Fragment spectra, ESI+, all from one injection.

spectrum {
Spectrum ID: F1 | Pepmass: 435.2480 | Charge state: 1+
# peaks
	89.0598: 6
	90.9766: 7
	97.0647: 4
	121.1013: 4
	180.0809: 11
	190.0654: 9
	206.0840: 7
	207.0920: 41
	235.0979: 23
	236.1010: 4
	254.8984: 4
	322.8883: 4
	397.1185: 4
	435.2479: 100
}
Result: By mass alone: 121.1013 C9H13+, 97.0647 C6H9O+, 89.0598 C4H9O2+. Retention 4.4 min.

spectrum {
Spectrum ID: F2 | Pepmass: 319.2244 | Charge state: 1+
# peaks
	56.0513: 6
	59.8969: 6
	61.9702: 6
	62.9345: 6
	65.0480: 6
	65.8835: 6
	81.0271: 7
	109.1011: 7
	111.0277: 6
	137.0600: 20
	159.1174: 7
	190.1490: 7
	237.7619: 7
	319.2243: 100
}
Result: The ion is C18H32NaO3+. This ion alone may not settle the call. Retention 4.5 min.

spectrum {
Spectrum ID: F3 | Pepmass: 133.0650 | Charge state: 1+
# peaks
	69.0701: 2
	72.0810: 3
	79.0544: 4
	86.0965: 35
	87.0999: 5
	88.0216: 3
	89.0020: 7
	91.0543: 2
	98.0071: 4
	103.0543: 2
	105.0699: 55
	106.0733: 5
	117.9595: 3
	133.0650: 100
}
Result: Mass differences fit CO to 105.0699. By mass alone: 105.0699 C8H9+, 86.0965 C5H12N+, 79.0544 C6H7+. Possible markers: 86.0965 (leucine or isoleucine immonium). Retention 4.6 min.

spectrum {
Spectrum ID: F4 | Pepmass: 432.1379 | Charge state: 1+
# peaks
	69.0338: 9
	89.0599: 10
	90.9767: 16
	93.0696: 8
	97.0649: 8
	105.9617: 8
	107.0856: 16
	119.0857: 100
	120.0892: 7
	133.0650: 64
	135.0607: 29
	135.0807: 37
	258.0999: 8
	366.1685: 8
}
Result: By mass alone: 135.0807 C9H11O+, 119.0857 C9H11+, 107.0856 C8H11+, 97.0649 C6H9O+, 93.0696 C7H9+, 89.0599 C4H9O2+, 69.0338 C4H5O+. Retention 4.6 min.

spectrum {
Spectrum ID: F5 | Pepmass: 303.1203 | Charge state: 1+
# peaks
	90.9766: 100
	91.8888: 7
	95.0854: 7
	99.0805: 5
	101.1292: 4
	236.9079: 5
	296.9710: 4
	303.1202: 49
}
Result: The ion is C15H20NaO5+. This ion alone may not settle the call. Some main peaks are unassigned, so the spectrum may be mixed. Retention 4.8 min.

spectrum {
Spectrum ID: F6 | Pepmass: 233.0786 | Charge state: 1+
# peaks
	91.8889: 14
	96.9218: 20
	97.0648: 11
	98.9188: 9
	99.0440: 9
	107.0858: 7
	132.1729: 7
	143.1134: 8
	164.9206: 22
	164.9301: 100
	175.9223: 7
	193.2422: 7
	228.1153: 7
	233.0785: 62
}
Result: Likely inorganic or metal-containing ion. Retention 4.8 min.

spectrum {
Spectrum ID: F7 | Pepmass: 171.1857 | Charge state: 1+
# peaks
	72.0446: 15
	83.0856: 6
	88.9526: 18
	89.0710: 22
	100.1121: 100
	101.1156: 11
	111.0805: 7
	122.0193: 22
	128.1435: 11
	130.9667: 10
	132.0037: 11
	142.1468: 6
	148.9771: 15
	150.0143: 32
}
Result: C10H23N2+; most likely C10H22N2 as [M+H]+. No structure assigned. Some main peaks are unassigned, so the spectrum may be mixed. Retention 4.9 min.

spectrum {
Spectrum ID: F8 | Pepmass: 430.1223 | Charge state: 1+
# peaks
	69.0338: 4 = C4H5O+
	90.9766: 36
	107.0856: 8 = C8H11+
	119.0856: 100 = C9H11+
	135.0806: 33 = C9H11O+
	147.0655: 4
	158.9641: 19
	215.0479: 63 = C11H9FNaO2+
	216.0511: 6
	226.9512: 13
	238.0635: 5
	280.0739: 5
	293.0950: 12 = C17H15FNaO2+
	430.1223: 46 = precursor
}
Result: [M+Na]+ of C24H19F2NO3; best candidate, uncertain: O=C(CCC1C(=O)N(c2ccc(F)cc2)C1c1ccc(O)cc1)c1ccc(F)cc1. Retention 5.0 min.
Possible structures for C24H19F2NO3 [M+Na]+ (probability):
O=C(CCC1C(=O)N(c2ccc(F)cc2)C1c1ccc(O)cc1)c1ccc(F)cc1 (63%)
not listed (37%)

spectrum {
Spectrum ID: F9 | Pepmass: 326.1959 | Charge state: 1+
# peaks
	80.9480: 4
	105.0336: 7 = C7H5O+
	129.0911: 4 = C7H13O2+
	137.0574: 4
	143.1069: 84 = C8H15O2+
	144.1101: 8
	149.0598: 100 = C9H9O2+
	150.0630: 5
	163.0753: 6 = C10H11O2+
	179.0854: 12 = C14H11+
	180.0890: 7
}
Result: [M+NH4]+ of C17H24O5; best candidate, uncertain: 2-(2-hexanoyloxyethoxy)ethyl benzoate, CCCCCC(=O)OCCOCCOC(=O)c1ccccc1. Class: Benzene and substituted derivatives. Retention 5.4 min.
Possible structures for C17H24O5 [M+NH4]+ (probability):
2-(2-hexanoyloxyethoxy)ethyl benzoate, CCCCCC(=O)OCCOCCOC(=O)c1ccccc1 (66%)
2-[2-(2,2-dimethylbutanoyloxy)ethoxy]ethyl benzoate, CCC(C)(C)C(=O)OCCOCCOC(=O)c1ccccc1 (3%)
not listed (31%)

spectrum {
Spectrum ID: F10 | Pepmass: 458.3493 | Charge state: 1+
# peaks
	71.0858: 21 = C5H11+
	85.1012: 10 = C6H13+
	89.0598: 27
	91.8876: 6
	119.0857: 13 = C9H11+
	121.0649: 17 = C8H9O+
	133.0863: 23
	135.0807: 9 = C9H11O+
	165.0911: 100 = C10H13O2+
	166.0947: 10
	209.1175: 7 = C12H17O3+
	265.1636: 5
	315.1797: 22 = C16H27O6+
	396.9551: 5
}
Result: [M+NH4]+ of C25H44O6; a weak lead is CCCCCCCCCc1ccc(OCCOCCOCCOCCOCCO)cc1 or something close to it. Retention 5.9 min.
Possible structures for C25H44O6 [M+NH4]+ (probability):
CCCCCCC(C)(C)c1ccc(OCCOCCOCCOCCOCCO)cc1 (27%)
CCCCCCCCCc1ccc(OCCOCCOCCOCCOCCO)cc1 (25%)
not listed (48%)

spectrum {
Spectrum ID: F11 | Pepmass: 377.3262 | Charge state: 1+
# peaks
	57.0703: 73 = C4H9+
	71.0858: 64 = C5H11+
	80.9480: 12
	85.1012: 40 = C6H13+
	89.0597: 100
	90.9766: 7
	107.0703: 6 = C4H11O3+
	133.0861: 46
	151.0964: 11 = C6H15O4+
	177.1121: 10
	195.1230: 35 = C8H19O5+
	337.2051: 8
	343.2215: 13
	377.3254: 5 = precursor
}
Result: [M+H]+ of C21H44O5; a weak lead is 2-[2-[2-(2-tridecoxyethoxy)ethoxy]ethoxy]ethanol, CCCCCCCCCCCCCOCCOCCOCCOCCO or something close to it. Class: Organooxygen compounds. Retention 6.1 min.
Possible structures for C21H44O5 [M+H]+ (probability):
2-[2-[2-(2-tridecoxyethoxy)ethoxy]ethoxy]ethanol, CCCCCCCCCCCCCOCCOCCOCCOCCO (56%)
not listed (44%)

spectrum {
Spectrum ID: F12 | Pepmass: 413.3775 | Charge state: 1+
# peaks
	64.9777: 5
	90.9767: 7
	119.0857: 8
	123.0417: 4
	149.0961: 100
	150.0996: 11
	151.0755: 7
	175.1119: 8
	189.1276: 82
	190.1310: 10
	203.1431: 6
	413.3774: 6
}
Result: Ranked ion formulas (unconfirmed): C29H49O+, score 0.74. If C29H49O+: main product ions: 203.1431 C14H19O+, 189.1276 C13H17O+, 175.1119 C12H15O+, 149.0961 C10H13O+, 119.0857 C9H11+. Retention 6.6 min.

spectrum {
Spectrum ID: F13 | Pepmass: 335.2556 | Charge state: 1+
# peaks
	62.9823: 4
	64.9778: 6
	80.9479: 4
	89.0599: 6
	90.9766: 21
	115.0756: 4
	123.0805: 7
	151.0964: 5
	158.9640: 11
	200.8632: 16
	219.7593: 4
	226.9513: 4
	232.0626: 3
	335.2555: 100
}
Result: The ion is C19H36NaO3+. This ion alone may not settle the call. Retention 6.9 min.

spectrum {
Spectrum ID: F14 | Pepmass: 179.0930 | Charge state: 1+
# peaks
	68.0498: 9 = C4H6N+
	81.0449: 14 = C4H5N2+ loss of C4H6N2O
	95.0604: 26 = C5H7N2+ loss of C3H4N2O
	97.0762: 10 = C5H9N2+ loss of C3H2N2O
	110.0715: 15 = C5H8N3+ loss of C3H3NO
	112.0870: 10 = C5H10N3+ loss of C3HNO
	116.9721: 10
	122.0715: 10 = C6H8N3+ loss of C2H3NO
	136.0873: 19 = C7H10N3+ loss of HNCO
	137.0825: 100 = C6H9N4+ loss of C2H2O
	138.1029: 20
	139.0981: 10
	161.0824: 10 = C8H9N4+ loss of H2O
	179.0930: 21 = precursor
}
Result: C8H11N4O+; most likely C8H10N4O as [M+H]+. No structure assigned. Retention 8.0 min.

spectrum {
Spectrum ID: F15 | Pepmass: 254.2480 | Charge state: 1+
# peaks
	55.0547: 10 = C4H7+
	57.0703: 19 = C4H9+
	60.0448: 20 = C2H6NO+
	69.0702: 45 = C5H9+
	71.0857: 8 = C5H11+
	83.0856: 36 = C6H11+
	85.1012: 8 = C6H13+
	89.0596: 8
	97.1012: 24 = C7H13+
	111.1170: 16 = C8H15+
	125.1326: 13 = C9H17+
	212.2375: 50 = C14H30N+ loss of C2H2O
	213.2406: 8
	254.2477: 100 = precursor
}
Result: C16H32NO+; most likely C16H31NO as [M+H]+. No structure assigned. Retention 8.2 min.
